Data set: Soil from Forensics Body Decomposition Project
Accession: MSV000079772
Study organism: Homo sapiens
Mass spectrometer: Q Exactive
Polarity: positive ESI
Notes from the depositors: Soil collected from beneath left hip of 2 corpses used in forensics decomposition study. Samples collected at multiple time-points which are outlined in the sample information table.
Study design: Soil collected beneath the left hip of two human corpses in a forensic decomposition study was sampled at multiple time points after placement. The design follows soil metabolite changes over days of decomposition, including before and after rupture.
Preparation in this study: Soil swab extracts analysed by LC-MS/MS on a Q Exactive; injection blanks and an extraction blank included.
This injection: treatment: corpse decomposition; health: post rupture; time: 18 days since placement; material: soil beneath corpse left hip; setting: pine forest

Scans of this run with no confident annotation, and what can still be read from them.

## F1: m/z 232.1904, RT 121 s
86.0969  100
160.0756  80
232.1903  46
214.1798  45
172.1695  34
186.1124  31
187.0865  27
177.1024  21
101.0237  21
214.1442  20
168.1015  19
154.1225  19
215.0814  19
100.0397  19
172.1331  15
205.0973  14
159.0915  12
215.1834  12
Ion formula C12H26NO3+; adduct and structure open.

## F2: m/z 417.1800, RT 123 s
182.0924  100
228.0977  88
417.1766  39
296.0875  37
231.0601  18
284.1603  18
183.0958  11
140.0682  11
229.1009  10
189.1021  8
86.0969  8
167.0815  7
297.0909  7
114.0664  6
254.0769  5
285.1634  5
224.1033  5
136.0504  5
Low-mass fragments fit 114.0664 C4H8N3O+, 86.0969 C5H12N+. Formula candidates: C17H29N4O6S+, score 0.11.

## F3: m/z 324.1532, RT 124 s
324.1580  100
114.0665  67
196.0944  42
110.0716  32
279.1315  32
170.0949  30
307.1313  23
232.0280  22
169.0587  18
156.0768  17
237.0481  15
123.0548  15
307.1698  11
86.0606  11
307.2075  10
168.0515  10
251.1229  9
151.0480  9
Precursor loses CH3NO to 279.1315. Low-mass fragments fit 156.0768 C6H10N3O2+, 114.0665 C4H8N3O+, 110.0716 C5H8N3+, 86.0606 C4H8NO+. Possible markers: 110.0716 (histidine immonium). Formula candidates: C13H23N3NaO5+, score 0.10.

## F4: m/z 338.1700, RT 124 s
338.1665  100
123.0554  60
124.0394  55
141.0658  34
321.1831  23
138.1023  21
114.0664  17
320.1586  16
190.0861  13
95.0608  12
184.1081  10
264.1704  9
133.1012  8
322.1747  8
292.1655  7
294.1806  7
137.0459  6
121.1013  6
Precursor loses CO2 to 294.1806, CH2O2 to 292.1655, C2H2O3 to 264.1704. Formula candidates: C16H24N3O5+, score 0.69. The first would be C16H23N3O5 as [M+H]+. If C16H24N3O5+: fragments: 294.1806 C15H24N3O3+, 292.1655 C15H22N3O3+, 264.1704 C14H22N3O2+, 190.0861 C11H12NO2+, 184.1081 C8H14N3O2+, 141.0658 C6H9N2O2+, 138.1023 C7H12N3+, 124.0394 C6H6NO2+, 123.0554 C6H7N2O+, 114.0664 C4H8N3O+, 95.0608 C5H7N2+.

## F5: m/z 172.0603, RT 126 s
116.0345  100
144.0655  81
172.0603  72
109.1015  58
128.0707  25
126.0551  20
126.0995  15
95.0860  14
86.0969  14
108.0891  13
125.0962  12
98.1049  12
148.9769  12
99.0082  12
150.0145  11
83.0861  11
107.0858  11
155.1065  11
Ion C7H10NO4+, likely [M+H]+ of C7H9NO4; structure open.
Peak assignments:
- 99.0082 C4H3O3+ (loss of C3H7NO)
- 116.0345 C4H6NO3+ (loss of C3H4O)
- 126.0551 C6H8NO2+ (loss of CH2O2)
- 128.0707 C6H10NO2+ (loss of CO2)
- 144.0655 C6H10NO3+ (loss of CO)
- 172.0603 C7H10NO4+ precursor

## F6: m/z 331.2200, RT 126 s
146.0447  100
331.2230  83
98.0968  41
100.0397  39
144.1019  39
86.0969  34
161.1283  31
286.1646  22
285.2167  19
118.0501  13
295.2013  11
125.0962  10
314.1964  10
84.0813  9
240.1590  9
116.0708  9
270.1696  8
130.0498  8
Low-mass fragments fit 130.0498 C5H8NO3+, 118.0501 C4H8NO3+, 116.0708 C5H10NO2+, 100.0397 C4H6NO2+, 98.0968 C6H12N+, 86.0969 C5H12N+, 84.0813 C5H10N+. Possible markers: 86.0969 (leucine or isoleucine immonium).

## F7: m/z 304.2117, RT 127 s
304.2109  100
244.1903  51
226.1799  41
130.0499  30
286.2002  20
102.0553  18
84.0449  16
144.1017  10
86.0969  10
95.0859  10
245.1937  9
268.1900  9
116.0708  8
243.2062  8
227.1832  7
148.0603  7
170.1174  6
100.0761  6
Ion C15H30NO5+, likely [M+H]+ of C15H29NO5; structure open.
Peak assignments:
- 84.0449 C4H6NO+
- 86.0969 C5H12N+
- 95.0859 C7H11+
- 100.0761 C5H10NO+
- 102.0553 C4H8NO2+
- 116.0708 C5H10NO2+
- 130.0499 C5H8NO3+
- 144.1017 C7H14NO2+
- 148.0603 C5H10NO4+
- 170.1174 C9H16NO2+
- 226.1799 C13H24NO2+ (loss of C2H6O3)
- 244.1903 C13H26NO3+ (loss of C2H4O2)
- 304.2109 C15H30NO5+ precursor

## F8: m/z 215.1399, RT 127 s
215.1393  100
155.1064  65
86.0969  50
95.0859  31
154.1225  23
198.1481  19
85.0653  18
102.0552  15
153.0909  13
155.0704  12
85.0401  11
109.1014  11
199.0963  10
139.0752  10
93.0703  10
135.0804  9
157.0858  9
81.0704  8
Precursor loses C5H7NO3 to 86.0969. Low-mass fragments fit 155.0704 C8H11O3+, 109.1014 C8H13+, 102.0552 C4H8NO2+, 95.0859 C7H11+, 93.0703 C7H9+, 86.0969 C5H12N+, 85.0653 C5H9O+, 85.0401 C3H5N2O+, 81.0704 C6H9+. Possible markers: 86.0969 (leucine or isoleucine immonium). Formula candidates: C10H19N2O3+, score 0.15.

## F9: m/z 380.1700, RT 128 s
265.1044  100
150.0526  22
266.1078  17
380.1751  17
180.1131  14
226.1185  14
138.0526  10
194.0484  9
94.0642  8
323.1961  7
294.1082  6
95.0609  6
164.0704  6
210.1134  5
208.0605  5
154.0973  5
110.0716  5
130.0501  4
Low-mass fragments fit 154.0973 C7H12N3O+, 95.0609 C5H7N2+.

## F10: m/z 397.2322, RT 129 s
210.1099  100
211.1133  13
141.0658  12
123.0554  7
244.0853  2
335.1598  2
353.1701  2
Ion C18H34N2NaO6+, likely [2M+Na]+ of C9H17NO3; structure open. This ion alone may not settle the call.
Peak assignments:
- 123.0554 C6H7N2O+
- 141.0658 C6H9N2O2+
- 210.1099 C9H17NNaO3+

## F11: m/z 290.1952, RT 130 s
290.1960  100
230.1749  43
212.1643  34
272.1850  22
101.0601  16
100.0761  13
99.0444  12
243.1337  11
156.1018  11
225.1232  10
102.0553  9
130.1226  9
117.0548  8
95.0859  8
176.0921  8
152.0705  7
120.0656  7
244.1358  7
Ion C14H28NO5+, likely [M+H]+ of C14H27NO5; structure open. A better scan would help confirm this.
Peak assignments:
- 95.0859 C7H11+
- 99.0444 C5H7O2+
- 100.0761 C5H10NO+
- 101.0601 C5H9O2+
- 102.0553 C4H8NO2+
- 117.0548 C5H9O3+
- 120.0656 C4H10NO3+
- 130.1226 C7H16NO+
- 152.0705 C8H10NO2+
- 156.1018 C8H14NO2+
- 176.0921 C7H14NO4+
- 212.1643 C12H22NO2+ (loss of C2H6O3)
- 230.1749 C12H24NO3+ (loss of C2H4O2)
- 272.1850 C14H26NO4+ (loss of H2O)
- 290.1960 C14H28NO5+ precursor

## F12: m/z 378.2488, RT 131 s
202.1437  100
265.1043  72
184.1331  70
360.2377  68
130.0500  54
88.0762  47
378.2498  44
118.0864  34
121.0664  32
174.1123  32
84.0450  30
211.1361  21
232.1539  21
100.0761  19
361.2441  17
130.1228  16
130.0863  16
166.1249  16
Ion formula probably C18H36NO7+.
Peak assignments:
- 84.0450 C4H6NO+
- 88.0762 C4H10NO+
- 100.0761 C5H10NO+
- 118.0864 C5H12NO2+
- 130.0500 C5H8NO3+
- 130.0863 C6H12NO2+
- 130.1228 C7H16NO+
- 174.1123 C8H16NO3+
- 184.1331 C10H18NO2+
- 202.1437 C10H20NO3+
- 232.1539 C11H22NO4+
- 360.2377 C18H34NO6+ (loss of H2O)
- 378.2498 C18H36NO7+ precursor

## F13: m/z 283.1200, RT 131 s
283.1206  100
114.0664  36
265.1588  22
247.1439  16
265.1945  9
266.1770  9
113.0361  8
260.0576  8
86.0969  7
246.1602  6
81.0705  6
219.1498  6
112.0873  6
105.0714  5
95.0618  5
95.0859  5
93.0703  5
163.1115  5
Precursor loses HCl to 247.1439. Low-mass fragments fit 114.0664 C4H8N3O+, 112.0873 C5H10N3+, 95.0859 C7H11+, 93.0703 C7H9+, 86.0969 C5H12N+, 81.0705 C6H9+. Possible markers: 86.0969 (leucine or isoleucine immonium).

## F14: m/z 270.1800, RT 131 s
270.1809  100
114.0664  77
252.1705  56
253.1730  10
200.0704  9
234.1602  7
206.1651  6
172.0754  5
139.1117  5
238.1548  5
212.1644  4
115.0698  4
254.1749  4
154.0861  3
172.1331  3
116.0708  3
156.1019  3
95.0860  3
Ion C13H24N3O3+, likely [M+H]+ of C13H23N3O3; structure open.
Peak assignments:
- 114.0664 C4H8N3O+
- 139.1117 C9H15O+
- 154.0861 C8H12NO2+
- 172.1331 C9H18NO2+ (loss of C4H6N2O)
- 206.1651 C12H20N3+ (loss of CH2O2 + H2O)
- 212.1644 C12H22NO2+ (loss of CH2N2O)
- 234.1602 C13H20N3O+ (loss of 2 H2O)
- 238.1548 C12H20N3O2+ (loss of CH4O)
- 252.1705 C13H22N3O2+ (loss of H2O)
- 270.1809 C13H24N3O3+ precursor

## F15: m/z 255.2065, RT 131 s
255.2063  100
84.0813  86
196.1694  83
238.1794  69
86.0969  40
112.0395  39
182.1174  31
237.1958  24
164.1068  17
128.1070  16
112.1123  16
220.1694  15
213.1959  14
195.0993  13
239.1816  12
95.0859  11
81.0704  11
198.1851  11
Ion formula probably C14H27N2O2+.
Peak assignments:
- 81.0704 C6H9+
- 84.0813 C5H10N+
- 86.0969 C5H12N+
- 95.0859 C7H11+
- 112.0395 C5H6NO2+
- 112.1123 C7H14N+
- 128.1070 C7H14NO+
- 182.1174 C10H16NO2+ (loss of C4H11N)
- 196.1694 C12H22NO+ (loss of C2H5NO)
- 198.1851 C12H24NO+ (loss of C2H3NO)
- 213.1959 C12H25N2O+ (loss of C2H2O)
- 220.1694 C14H22NO+ (loss of H2O + NH3)
- 237.1958 C14H25N2O+ (loss of H2O)
- 255.2063 C14H27N2O2+ precursor

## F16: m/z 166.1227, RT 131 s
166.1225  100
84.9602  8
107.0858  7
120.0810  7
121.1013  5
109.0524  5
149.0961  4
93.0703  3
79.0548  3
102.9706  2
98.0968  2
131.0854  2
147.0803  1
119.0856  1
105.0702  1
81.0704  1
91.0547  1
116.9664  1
Ion formula C10H16NO+; adduct and structure open.
Peak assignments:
- 79.0548 C6H7+ (loss of C4H9NO)
- 81.0704 C6H9+ (loss of C4H7NO)
- 91.0547 C7H7+ (loss of C3H9NO)
- 93.0703 C7H9+ (loss of C3H7NO)
- 98.0968 C6H12N+ (loss of C4H4O)
- 105.0702 C8H9+ (loss of C2H7NO)
- 107.0858 C8H11+ (loss of C2H5NO)
- 109.0524 C6H7NO+•
- 119.0856 C9H11+ (loss of CH5NO)
- 120.0810 C8H10N+ (loss of C2H6O)
- 131.0854 C10H11+ (loss of H2O + NH3)
- 149.0961 C10H13O+ (loss of NH3)
- 166.1225 C10H16NO+ precursor

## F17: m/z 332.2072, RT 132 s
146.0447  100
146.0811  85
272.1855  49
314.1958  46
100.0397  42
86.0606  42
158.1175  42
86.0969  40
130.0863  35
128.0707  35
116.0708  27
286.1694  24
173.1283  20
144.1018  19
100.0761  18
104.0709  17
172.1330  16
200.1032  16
Precursor loses C2H4O2 to 272.1855. Low-mass fragments fit 146.0811 C6H12NO3+, 130.0863 C6H12NO2+, 128.0707 C6H10NO2+, 116.0708 C5H10NO2+, 104.0709 C4H10NO2+, 100.0761 C5H10NO+, 100.0397 C4H6NO2+, 86.0969 C5H12N+, 86.0606 C4H8NO+. Possible markers: 86.0969 (leucine or isoleucine immonium).

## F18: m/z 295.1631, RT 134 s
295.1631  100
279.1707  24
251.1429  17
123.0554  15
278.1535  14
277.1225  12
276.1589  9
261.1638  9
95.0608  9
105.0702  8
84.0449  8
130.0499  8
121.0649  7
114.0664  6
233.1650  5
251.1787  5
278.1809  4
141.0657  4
Low-mass fragments fit 141.0657 C6H9N2O2+, 130.0499 C5H8NO3+, 114.0664 C4H8N3O+, 95.0608 C5H7N2+, 84.0449 C4H6NO+. Possible markers: 84.0449 (glutamate or glutamine fragment).

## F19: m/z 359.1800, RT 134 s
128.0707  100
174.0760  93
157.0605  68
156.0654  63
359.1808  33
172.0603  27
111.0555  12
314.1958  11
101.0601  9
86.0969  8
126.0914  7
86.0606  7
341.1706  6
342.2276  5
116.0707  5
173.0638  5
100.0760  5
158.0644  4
Ion formula probably C16H27N2O7+. This ion alone may not settle the call.
Peak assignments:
- 86.0606 C4H8NO+
- 86.0969 C5H12N+
- 100.0760 C5H10NO+
- 101.0601 C5H9O2+
- 111.0555 C5H7N2O+
- 116.0707 C5H10NO2+
- 126.0914 C7H12NO+
- 128.0707 C6H10NO2+
- 156.0654 C7H10NO3+
- 157.0605 C6H9N2O3+
- 172.0603 C7H10NO4+
- 174.0760 C7H12NO4+
- 341.1706 C16H25N2O6+ (loss of H2O)
- 359.1808 C16H27N2O7+ precursor

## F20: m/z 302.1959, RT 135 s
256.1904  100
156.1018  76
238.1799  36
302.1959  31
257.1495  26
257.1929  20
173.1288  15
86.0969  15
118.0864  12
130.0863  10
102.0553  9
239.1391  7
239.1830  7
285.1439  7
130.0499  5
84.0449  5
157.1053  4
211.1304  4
Ion C15H28NO5+, likely [M+H]+ of C15H27NO5; structure open. A better scan would help confirm this.
Candidates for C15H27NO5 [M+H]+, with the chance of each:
- CC(C)C(NC(=O)CCCCCCCCC(=O)O)C(=O)O (in silico): 11%
- O=C(O)CCCCCCCCCC(=O)NCCCC(=O)O (in silico): 3%
- other: 86%
Peak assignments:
- 84.0449 C4H6NO+
- 86.0969 C5H12N+
- 102.0553 C4H8NO2+
- 118.0864 C5H12NO2+
- 130.0499 C5H8NO3+
- 130.0863 C6H12NO2+
- 156.1018 C8H14NO2+
- 238.1799 C14H24NO2+ (loss of CH2O2 + H2O)
- 256.1904 C14H26NO3+ (loss of CH2O2)
- 302.1959 C15H28NO5+ precursor

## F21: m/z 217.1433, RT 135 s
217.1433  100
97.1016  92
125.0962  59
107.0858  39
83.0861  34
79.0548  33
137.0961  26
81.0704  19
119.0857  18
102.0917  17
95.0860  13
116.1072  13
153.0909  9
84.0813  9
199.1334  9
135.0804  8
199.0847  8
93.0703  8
A weak lead: MG 8:0;O, C11H22O5, [M+H-H2O]+.
Peak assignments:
- 79.0548 C6H7+
- 81.0704 C6H9+
- 83.0861 C6H11+
- 93.0703 C7H9+
- 95.0860 C7H11+
- 97.1016 C7H13+
- 107.0858 C8H11+
- 119.0857 C9H11+ (loss of C2H10O4)
- 135.0804 C9H11O+ (loss of C2H10O3)
- 137.0961 C9H13O+ (loss of C2H8O3)
- 153.0909 C9H13O2+ (loss of C2H8O2)
- 199.1334 C11H19O3+ (loss of H2O)
- 217.1433 C11H21O4+ precursor

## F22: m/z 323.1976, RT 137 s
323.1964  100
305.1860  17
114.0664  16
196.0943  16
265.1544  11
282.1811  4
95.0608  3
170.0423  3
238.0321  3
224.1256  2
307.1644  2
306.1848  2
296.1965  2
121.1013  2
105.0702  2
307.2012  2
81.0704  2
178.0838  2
Low-mass fragments fit 114.0664 C4H8N3O+, 105.0702 C8H9+, 95.0608 C5H7N2+, 81.0704 C6H9+.

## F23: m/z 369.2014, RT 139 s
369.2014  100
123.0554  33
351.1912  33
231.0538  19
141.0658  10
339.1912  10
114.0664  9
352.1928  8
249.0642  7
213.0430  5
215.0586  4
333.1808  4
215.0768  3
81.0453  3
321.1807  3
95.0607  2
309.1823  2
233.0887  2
Precursor loses H2O to 351.1912, CH2O to 339.1912, 2 H2O to 333.1808. Formula candidates: C18H29N2O6+, score 0.82. The first would be C18H28N2O6 as [M+H]+. If C18H29N2O6+: assigned ions: 351.1912 C18H27N2O5+, 339.1912 C17H27N2O5+, 333.1808 C18H25N2O4+, 321.1807 C17H25N2O4+, 309.1823 C16H25N2O4+, 141.0658 C6H9N2O2+, 123.0554 C6H7N2O+, 95.0607 C5H7N2+, 81.0453 C4H5N2+.

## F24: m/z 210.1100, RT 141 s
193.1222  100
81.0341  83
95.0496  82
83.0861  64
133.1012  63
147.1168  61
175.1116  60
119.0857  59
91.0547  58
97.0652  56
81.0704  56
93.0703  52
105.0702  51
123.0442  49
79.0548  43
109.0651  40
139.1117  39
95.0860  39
Low-mass fragments fit 97.0652 C6H9O+, 95.0860 C7H11+, 83.0861 C6H11+, 81.0704 C6H9+.

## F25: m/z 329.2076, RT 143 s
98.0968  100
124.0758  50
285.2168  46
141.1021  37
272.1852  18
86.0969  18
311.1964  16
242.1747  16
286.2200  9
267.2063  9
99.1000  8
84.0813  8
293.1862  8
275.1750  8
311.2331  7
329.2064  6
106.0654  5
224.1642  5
Ion C16H29N2O5+, likely [M+H]+ of C16H28N2O5; structure open.
Peak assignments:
- 84.0813 C5H10N+
- 86.0969 C5H12N+
- 98.0968 C6H12N+
- 106.0654 C7H8N+
- 124.0758 C7H10NO+
- 141.1021 C7H13N2O+
- 224.1642 C13H22NO2+
- 242.1747 C13H24NO3+ (loss of C3H5NO2)
- 267.2063 C15H27N2O2+ (loss of CH2O3)
- 272.1852 C14H26NO4+ (loss of C2H3NO)
- 275.1750 C16H23N2O2+ (loss of 3 H2O)
- 285.2168 C15H29N2O3+ (loss of CO2)
- 293.1862 C16H25N2O3+ (loss of 2 H2O)
- 311.1964 C16H27N2O4+ (loss of H2O)
- 329.2064 C16H29N2O5+ precursor
